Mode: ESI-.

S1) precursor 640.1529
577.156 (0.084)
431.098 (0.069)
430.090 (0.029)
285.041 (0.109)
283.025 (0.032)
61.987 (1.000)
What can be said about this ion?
Candidate ion formulas, none certain: C24H34NO17S-, score 0.53; C38H27NO7P-, score 0.29; C28H34NO12S2-, score 0.13. Observed at 308 s. Energy setting: 30.

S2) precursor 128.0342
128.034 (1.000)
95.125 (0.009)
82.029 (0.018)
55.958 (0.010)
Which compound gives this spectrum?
Best ion formula, uncertain: C5H6NO3-. A better scan would help confirm this. Observed at 299 s. Energy setting: 30.

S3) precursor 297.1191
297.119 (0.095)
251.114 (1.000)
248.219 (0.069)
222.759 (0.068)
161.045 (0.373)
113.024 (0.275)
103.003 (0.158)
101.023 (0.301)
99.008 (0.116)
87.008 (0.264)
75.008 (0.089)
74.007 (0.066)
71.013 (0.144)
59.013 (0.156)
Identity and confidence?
Composition C11H21O9-; not identified further. (p = 1.00). Observed at 307 s. Energy setting: 30.
Peak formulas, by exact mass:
- 297.119 C11H21O9- precursor
- 161.045 C6H9O5- (C5H12O4 lost)
- 113.024 C5H5O3- (C6H16O6 lost)
- 103.003 C3H3O4- (C8H18O5 lost)
- 101.023 C4H5O3- (C7H16O6 lost)
- 99.008 C4H3O3- (C7H18O6 lost)
- 87.008 C3H3O3-
- 75.008 C2H3O3-
- 71.013 C3H3O2-
- 59.013 C2H3O2-

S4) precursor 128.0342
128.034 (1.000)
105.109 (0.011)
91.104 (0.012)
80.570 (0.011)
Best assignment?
Best ion formula, uncertain: C5H6NO3-. A better scan would help confirm this. Observed at 303 s. Energy setting: 30.

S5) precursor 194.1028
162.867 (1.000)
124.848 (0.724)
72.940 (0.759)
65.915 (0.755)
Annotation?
Best ion formula, uncertain: C7H16NO5-. Observed at 299 s. Energy setting: 30.

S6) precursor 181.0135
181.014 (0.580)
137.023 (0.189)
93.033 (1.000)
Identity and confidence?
C8H5O5-; most likely C8H6O5 as [M-H]-. No structure assigned. (p = 0.86). Observed at 302 s. Energy setting: 30.
Peak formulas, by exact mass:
- 181.014 C8H5O5- precursor
- 137.023 C7H5O3- (CO2 lost)
- 93.033 C6H5O- (C2O4 lost)
Ranked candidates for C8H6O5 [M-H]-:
- 2-hydroxyisophthalic acid, O=C(O)c1cccc(C(=O)O)c1O, p=0.22
- 4-Hydroxyisophthalic acid, O=C(O)c1ccc(O)c(C(=O)O)c1, p=0.08
- 5-Hydroxyisophthalic acid, O=C(O)c1cc(O)cc(C(=O)O)c1, p=0.07
- 3-Hydroxyphthalic acid, O=C(O)c1cccc(O)c1C(=O)O, p=0.06
- 2-Hydroxyterephthalic acid, O=C(O)c1ccc(C(=O)O)c(O)c1, p=0.05
- not listed, p=0.52

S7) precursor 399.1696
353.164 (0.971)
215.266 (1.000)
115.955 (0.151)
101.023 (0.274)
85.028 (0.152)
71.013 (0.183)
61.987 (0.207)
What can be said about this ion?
Fragments with one fitting formula: 101.023 C4H5O3-, 71.013 C3H3O2-. Observed at 304 s. Energy setting: 30.

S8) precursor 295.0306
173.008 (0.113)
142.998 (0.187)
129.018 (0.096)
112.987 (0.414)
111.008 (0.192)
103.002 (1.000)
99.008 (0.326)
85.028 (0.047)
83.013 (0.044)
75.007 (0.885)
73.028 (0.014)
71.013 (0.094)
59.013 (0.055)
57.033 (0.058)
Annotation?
C9H11O11-; most likely C9H12O11 as [M-H]-. No structure assigned. (p = 0.82). Observed at 307 s. Energy setting: 30.
Peak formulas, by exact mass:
- 173.008 C6H5O6- (C3H6O5 lost)
- 142.998 C5H3O5- (C4H8O6 lost)
- 129.018 C5H5O4- (C4H6O7 lost)
- 112.987 C4HO4- (C5H10O7 lost)
- 111.008 C5H3O3- (C4H8O8 lost)
- 103.002 C3H3O4- (C6H8O7 lost)
- 99.008 C4H3O3- (C5H8O8 lost)
- 85.028 C4H5O2-
- 83.013 C4H3O2-
- 75.007 C2H3O3-
- 71.013 C3H3O2-
- 59.013 C2H3O2-
- 57.033 C3H5O-

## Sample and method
Organism: Arabidopsis thaliana
Acquired on: Thermo Q Exactive HF hybrid Orbitrap
Method: HILIC amide, negative mode
Material: plant tissue
Study: Arabidopsis Nit1 knockout metabolomics
Repository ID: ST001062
